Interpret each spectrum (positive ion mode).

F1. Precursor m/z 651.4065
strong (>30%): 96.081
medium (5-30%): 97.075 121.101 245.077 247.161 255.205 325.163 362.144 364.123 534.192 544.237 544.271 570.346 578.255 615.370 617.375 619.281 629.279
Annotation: Small ions: 121.101 C9H13+, 96.081 C6H10N+. Eluted at 4.9 min.

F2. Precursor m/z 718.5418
strong (>30%): 184.074 239.237 [C16H31O+] 575.496 576.508 [C33H71NO4P+] 577.519 [C37H69O4+] 578.511
medium (5-30%): 95.084 [C7H11+] 109.101 [C8H13+] 125.128 149.136 163.153 240.237 265.247 306.279 [C20H36NO+] 308.276 313.262 337.254 [C24H33O+] 341.285 [C24H37O+] 391.283 [C24H39O4+] 575.427 576.422 579.520
Annotation: Tentative composition C39H77NO8P+. Class: Glycerophospholipids. Confidence 0.80. Eluted at 7.4 min.

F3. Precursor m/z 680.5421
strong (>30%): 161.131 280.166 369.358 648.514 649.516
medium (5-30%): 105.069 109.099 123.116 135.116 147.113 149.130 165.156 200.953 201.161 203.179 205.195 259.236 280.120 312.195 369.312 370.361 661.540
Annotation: Precursor loses CH4O to 648.514. Candidate ion formulas, none certain: C35H74N3O9+ 0.14. Eluted at 8.0 min.

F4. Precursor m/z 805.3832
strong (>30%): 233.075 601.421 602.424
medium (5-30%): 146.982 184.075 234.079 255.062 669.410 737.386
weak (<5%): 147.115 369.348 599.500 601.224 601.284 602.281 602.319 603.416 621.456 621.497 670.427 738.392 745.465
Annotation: Tentative composition C38H61O18+. This spectrum alone may not be enough to confirm it. Some main peaks are unassigned, so the spectrum may be mixed. Eluted at 10.0 min.

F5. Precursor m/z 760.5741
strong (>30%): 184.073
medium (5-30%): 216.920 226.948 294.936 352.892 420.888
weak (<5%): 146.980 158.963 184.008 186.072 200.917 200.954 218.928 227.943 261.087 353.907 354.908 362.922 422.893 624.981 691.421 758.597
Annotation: Probably PC 34:2, C42H80NO8P, as [M+H]+. What was isolated is the M+2 isotope of that ion. Confidence 0.76. Eluted at 10.5 min.

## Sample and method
Source given for the study: animalia
Mass spectrometer: maXis
Preparation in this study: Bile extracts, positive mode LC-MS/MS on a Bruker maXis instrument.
Material: bile
Method: positive mode LC-MS/MS, maXis
Dataset: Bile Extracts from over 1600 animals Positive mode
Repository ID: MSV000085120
